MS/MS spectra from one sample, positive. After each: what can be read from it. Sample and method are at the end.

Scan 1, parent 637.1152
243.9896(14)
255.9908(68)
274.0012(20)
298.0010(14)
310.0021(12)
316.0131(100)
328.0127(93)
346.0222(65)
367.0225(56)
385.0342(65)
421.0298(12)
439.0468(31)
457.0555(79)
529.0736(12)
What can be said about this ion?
Precursor loses C6H12O6 to 457.0555. No formula scored well. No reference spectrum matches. Retention 2.7 min.

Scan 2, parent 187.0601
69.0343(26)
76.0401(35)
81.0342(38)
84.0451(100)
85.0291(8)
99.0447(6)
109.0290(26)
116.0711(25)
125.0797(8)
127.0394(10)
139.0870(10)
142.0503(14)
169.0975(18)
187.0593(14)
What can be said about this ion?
Composition C8H11O5+; not identified further. This ion alone may not settle the call. Some main peaks are unassigned, so the spectrum may be mixed. Retention 2.7 min.

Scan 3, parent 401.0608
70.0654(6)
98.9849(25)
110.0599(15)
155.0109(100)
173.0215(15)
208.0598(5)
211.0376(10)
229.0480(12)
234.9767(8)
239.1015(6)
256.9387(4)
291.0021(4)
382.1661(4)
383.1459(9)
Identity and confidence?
[M+H]+ of C9H22O13P2; a weak lead is bis(glycerophospho)glycerol, O=P(O)(OCC(O)CO)OCC(O)COP(=O)(O)OCC(O)CO or something close to it. (p = 0.51). Retention 2.7 min.
Annotated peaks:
98.9849 = H4O4P+
155.0109 = C3H8O5P+
173.0215 = C3H10O6P+
211.0376 = C6H12O6P+
229.0480 = C6H14O7P+

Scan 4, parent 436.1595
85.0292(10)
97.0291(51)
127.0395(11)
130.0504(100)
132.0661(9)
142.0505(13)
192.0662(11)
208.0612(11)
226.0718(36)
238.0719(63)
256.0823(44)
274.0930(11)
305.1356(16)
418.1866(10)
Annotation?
Small ions: 142.0505 C6H8NO3+, 132.0661 C5H10NO3+, 130.0504 C5H8NO3+, 127.0395 C6H7O3+, 97.0291 C5H5O2+, 85.0292 C4H5O2+. No formula scored well. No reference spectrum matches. Retention 2.7 min.

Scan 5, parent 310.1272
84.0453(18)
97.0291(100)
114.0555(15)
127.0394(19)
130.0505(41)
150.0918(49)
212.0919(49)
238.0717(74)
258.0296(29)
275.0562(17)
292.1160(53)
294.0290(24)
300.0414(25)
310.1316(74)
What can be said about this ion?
Ion formula probably C15H20NO6+. (p = 0.72). Retention 2.7 min.
Annotated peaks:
84.0453 = C4H6NO+
97.0291 = C5H5O2+
114.0555 = C5H8NO2+
127.0394 = C6H7O3+
130.0505 = C5H8NO3+
150.0918 = C9H12NO+
212.0919 = C10H14NO4+ (C5H6O2 lost)
238.0717 = C11H12NO5+ (C4H8O lost)
310.1316 = precursor

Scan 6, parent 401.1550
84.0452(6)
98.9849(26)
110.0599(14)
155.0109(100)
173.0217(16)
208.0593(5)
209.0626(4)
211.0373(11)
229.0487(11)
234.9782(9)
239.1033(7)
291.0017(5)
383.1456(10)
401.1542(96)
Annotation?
Precursor loses H2O to 383.1456. Small ions: 84.0452 C4H6NO+. No formula scored well. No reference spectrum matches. Retention 2.7 min.

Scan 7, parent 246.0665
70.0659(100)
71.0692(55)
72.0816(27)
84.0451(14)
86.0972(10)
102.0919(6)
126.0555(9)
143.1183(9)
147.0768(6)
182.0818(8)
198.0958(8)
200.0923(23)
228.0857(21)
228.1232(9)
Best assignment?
Small ions: 126.0555 C6H8NO2+, 102.0919 C5H12NO+, 86.0972 C5H12N+, 84.0451 C4H6NO+, 72.0816 C4H10N+, 70.0659 C4H8N+. No formula scored well. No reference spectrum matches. Retention 2.7 min.

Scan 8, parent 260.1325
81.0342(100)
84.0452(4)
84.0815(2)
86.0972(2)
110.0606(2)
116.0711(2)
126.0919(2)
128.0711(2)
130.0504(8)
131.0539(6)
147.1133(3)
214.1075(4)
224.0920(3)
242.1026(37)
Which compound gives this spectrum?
Small ions: 130.0504 C5H8NO3+, 81.0342 C5H5O+. No formula scored well. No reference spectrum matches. Retention 2.7 min.

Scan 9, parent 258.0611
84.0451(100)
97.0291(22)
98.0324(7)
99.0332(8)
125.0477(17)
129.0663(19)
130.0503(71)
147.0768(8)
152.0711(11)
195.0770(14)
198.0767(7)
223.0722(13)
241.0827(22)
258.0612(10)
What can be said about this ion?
Ion formula probably C10H12NO7+. (p = 0.53). Retention 2.7 min.
Annotated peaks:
84.0451 = C4H6NO+
97.0291 = C5H5O2+
125.0477 = C6H7NO2+•
130.0503 = C5H8NO3+
152.0711 = C8H10NO2+
258.0612 = precursor

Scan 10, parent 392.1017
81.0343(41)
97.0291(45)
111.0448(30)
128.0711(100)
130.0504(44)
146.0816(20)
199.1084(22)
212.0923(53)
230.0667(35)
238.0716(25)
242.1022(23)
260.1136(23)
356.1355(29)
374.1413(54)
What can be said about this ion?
Small ions: 146.0816 C6H12NO3+, 130.0504 C5H8NO3+, 128.0711 C6H10NO2+, 111.0448 C6H7O2+, 97.0291 C5H5O2+, 81.0343 C5H5O+. No formula scored well. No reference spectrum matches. Retention 2.7 min.

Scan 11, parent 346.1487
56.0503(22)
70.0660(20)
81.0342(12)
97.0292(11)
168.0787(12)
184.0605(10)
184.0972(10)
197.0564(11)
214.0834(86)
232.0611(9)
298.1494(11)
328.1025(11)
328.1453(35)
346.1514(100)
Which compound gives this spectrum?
Precursor loses C6H10O5 to 184.0972. Small ions: 97.0292 C5H5O2+, 81.0342 C5H5O+, 70.0660 C4H8N+, 56.0503 C3H6N+. No formula scored well. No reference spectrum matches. Retention 2.7 min.

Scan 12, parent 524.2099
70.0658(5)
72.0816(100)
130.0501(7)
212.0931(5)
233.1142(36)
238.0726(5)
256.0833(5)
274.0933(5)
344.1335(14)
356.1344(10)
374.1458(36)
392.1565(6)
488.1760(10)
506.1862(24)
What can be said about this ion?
Small ions: 130.0501 C5H8NO3+, 72.0816 C4H10N+, 70.0658 C4H8N+. No formula scored well. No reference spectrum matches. Retention 2.7 min.

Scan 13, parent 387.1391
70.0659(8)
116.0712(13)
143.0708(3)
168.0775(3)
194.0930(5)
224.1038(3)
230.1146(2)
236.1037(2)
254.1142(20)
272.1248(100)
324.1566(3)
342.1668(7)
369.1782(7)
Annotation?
Small ions: 116.0712 C5H10NO2+, 70.0659 C4H8N+. No formula scored well. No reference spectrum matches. Retention 2.7 min.

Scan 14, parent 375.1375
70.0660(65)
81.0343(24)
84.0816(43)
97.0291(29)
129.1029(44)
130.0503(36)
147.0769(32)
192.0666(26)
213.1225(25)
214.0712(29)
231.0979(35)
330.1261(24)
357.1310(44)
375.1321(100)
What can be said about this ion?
Small ions: 147.0769 C5H11N2O3+, 130.0503 C5H8NO3+, 129.1029 C6H13N2O+, 97.0291 C5H5O2+, 84.0816 C5H10N+, 81.0343 C5H5O+, 70.0660 C4H8N+. No formula scored well. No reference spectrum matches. Retention 2.7 min.

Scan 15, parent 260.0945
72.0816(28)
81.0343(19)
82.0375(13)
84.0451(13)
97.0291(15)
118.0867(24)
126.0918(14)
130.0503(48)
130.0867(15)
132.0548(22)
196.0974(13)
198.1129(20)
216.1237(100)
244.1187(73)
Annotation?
Small ions: 130.0867 C6H12NO2+, 130.0503 C5H8NO3+, 126.0918 C7H12NO+, 118.0867 C5H12NO2+, 97.0291 C5H5O2+, 84.0451 C4H6NO+, 81.0343 C5H5O+, 72.0816 C4H10N+. No formula scored well. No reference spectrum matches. Retention 2.8 min.

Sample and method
Source given for the study: cereal vinegar sediment (food)
Instrument: Q Exactive HF-X
Preparation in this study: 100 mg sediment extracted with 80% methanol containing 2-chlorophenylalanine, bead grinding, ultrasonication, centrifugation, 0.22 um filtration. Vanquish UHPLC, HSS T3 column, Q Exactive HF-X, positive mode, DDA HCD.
Extract: 80% methanol
Method: positive mode, HSS T3, Q Exactive HF-X
Material: cereal vinegar sediment
Title: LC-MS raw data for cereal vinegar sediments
